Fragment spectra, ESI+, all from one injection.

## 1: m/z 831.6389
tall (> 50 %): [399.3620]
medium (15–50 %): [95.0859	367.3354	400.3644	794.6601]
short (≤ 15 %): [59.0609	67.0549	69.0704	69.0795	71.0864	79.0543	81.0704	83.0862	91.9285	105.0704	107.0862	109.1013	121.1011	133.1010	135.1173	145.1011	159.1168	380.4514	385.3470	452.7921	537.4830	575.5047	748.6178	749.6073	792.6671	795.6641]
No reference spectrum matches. No formula scored well. Low-mass fragments fit 159.1168 C12H15+, 95.0859 C7H11+, 83.0862 C6H11+, 81.0704 C6H9+, 59.0609 C2H7N2+. tR 12.7 min.

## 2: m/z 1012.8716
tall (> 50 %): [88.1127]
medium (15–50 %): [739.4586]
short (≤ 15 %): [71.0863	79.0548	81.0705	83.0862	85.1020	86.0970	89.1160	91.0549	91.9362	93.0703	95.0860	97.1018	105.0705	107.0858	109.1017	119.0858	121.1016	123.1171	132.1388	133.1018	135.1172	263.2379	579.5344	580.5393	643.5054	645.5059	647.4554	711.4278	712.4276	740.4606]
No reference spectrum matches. No formula scored well. Low-mass fragments fit 109.1017 C8H13+, 95.0860 C7H11+, 88.1127 C5H14N+, 81.0705 C6H9+, 71.0863 C5H11+. tR 12.8 min.

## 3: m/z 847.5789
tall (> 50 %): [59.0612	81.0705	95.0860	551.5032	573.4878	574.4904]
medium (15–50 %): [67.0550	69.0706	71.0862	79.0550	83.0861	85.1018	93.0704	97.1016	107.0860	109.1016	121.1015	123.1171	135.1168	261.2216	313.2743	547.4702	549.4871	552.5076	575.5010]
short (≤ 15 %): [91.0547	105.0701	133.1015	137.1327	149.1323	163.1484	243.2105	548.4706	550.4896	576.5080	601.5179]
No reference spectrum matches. No formula scored well. Low-mass fragments fit 163.1484 C12H19+, 149.1323 C11H17+, 137.1327 C10H17+, 135.1168 C10H15+, 133.1015 C10H13+, 123.1171 C9H15+, 121.1015 C9H13+, 109.1016 C8H13+, 107.0860 C8H11+, 105.0701 C8H9+, 97.1016 C7H13+, 95.0860 C7H11+, 93.0704 C7H9+, 91.0547 C7H7+, 85.1018 C6H13+, 83.0861 C6H11+, 81.0705 C6H9+, 79.0550 C6H7+, 71.0862 C5H11+, 69.0706 C5H9+, 67.0550 C5H7+, 59.0612 C2H7N2+. tR 12.8 min.

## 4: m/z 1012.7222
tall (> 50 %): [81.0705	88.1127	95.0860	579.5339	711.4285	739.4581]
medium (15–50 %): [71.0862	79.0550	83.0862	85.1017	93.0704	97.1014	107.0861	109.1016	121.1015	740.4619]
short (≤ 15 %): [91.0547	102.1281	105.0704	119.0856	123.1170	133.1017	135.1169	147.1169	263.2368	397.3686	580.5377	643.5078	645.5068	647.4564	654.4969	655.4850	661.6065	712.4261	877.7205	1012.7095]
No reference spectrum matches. No formula scored well. Low-mass fragments fit 147.1169 C11H15+, 135.1169 C10H15+, 133.1017 C10H13+, 123.1170 C9H15+, 121.1015 C9H13+, 119.0856 C9H11+, 109.1016 C8H13+, 107.0861 C8H11+, 105.0704 C8H9+, 102.1281 C6H16N+, 97.1014 C7H13+, 95.0860 C7H11+, 93.0704 C7H9+, 91.0547 C7H7+, 88.1127 C5H14N+, 85.1017 C6H13+, 83.0862 C6H11+, 81.0705 C6H9+, 79.0550 C6H7+, 71.0862 C5H11+. tR 12.8 min.

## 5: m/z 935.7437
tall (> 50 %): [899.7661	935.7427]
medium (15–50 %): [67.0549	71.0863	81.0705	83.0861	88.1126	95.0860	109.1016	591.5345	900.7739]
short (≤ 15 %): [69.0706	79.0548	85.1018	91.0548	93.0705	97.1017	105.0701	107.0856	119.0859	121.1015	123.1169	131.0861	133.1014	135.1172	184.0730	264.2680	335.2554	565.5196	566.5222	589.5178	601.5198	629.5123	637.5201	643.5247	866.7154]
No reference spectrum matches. No formula scored well. Low-mass fragments fit 135.1172 C10H15+, 133.1014 C10H13+, 131.0861 C10H11+, 123.1169 C9H15+, 121.1015 C9H13+, 119.0859 C9H11+, 109.1016 C8H13+, 107.0856 C8H11+, 105.0701 C8H9+, 97.1017 C7H13+, 95.0860 C7H11+, 93.0705 C7H9+, 91.0548 C7H7+, 88.1126 C5H14N+, 85.1018 C6H13+, 83.0861 C6H11+, 81.0705 C6H9+, 79.0548 C6H7+, 71.0863 C5H11+, 69.0706 C5H9+, 67.0549 C5H7+. tR 12.9 min.

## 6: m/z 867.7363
tall (> 50 %): [867.7402 [C54H100NaO6+ precursor]]
medium (15–50 %): [81.0705 [C6H9+]	95.0860 [C7H11+]]
short (≤ 15 %): [67.0550 [C5H7+]	69.0706 [C5H9+]	71.0862 [C5H11+]	74.0971	79.0549 [C6H7+]	83.0861 [C6H11+]	85.1018 [C6H13+]	88.1127	93.0704 [C7H9+]	97.1016 [C7H13+]	105.0704 [C8H9+]	107.0858 [C8H11+]	109.1015 [C8H13+]	111.1172 [C8H15+]	121.1013 [C9H13+]	123.1173 [C9H15+]	133.1016 [C10H13+]	135.1167 [C10H15+]	149.1327 [C11H17+]	159.1169 [C12H15+]	367.3360	368.3389	399.3622	400.3640	403.3129	563.5004 [C34H68NaO4+]	565.5152 [C34H70NaO4+]	566.5144	577.5179	578.5206	585.4872	589.5212	611.5016 [C38H68NaO4+]]
Likely formula C54H100O6 ([M+Na]+, ion C54H100NaO6+). Class: Glycerolipids. tR 13.1 min.

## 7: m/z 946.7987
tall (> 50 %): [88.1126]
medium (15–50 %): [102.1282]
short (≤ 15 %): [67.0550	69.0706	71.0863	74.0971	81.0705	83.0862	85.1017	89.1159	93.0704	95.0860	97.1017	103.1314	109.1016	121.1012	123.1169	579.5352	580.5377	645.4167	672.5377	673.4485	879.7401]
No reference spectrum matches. No formula scored well. Low-mass fragments fit 102.1282 C6H16N+, 95.0860 C7H11+, 88.1126 C5H14N+, 85.1017 C6H13+, 74.0971 C4H12N+. tR 13.1 min.

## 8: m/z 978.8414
tall (> 50 %): [81.0705 [C6H9+]	95.0860 [C7H11+]]
medium (15–50 %): [69.0706 [C5H9+]	71.0611	71.0862 [C5H11+]	79.0549 [C6H7+]	83.0862 [C6H11+]	85.1017 [C6H13+]	88.1126	91.0547 [C7H7+]	93.0704 [C7H9+]	97.1017 [C7H13+]	105.0702 [C8H9+]	107.0858 [C8H11+]	109.1015 [C8H13+]	119.0856 [C9H11+]	121.1014 [C9H13+]	133.1014 [C10H13+]	135.1172 [C10H15+]	579.5342 [C37H71O4+]	601.5175 [C39H69O4+]	603.5379 [C39H71O4+]	679.5676 [C45H75O4+]	681.5761	705.4946	961.8243 [C63H109O6+]]
short (≤ 15 %): [69.0455	102.1281	123.1171 [C9H15+]	131.0858 [C10H11+]	145.1013 [C11H13+]	149.1329 [C11H17+]	629.5472	653.5569	677.4621	680.5697]
Ion formula probably C63H112NO6+. tR 13.1 min.

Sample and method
Source: Homo sapiens
Study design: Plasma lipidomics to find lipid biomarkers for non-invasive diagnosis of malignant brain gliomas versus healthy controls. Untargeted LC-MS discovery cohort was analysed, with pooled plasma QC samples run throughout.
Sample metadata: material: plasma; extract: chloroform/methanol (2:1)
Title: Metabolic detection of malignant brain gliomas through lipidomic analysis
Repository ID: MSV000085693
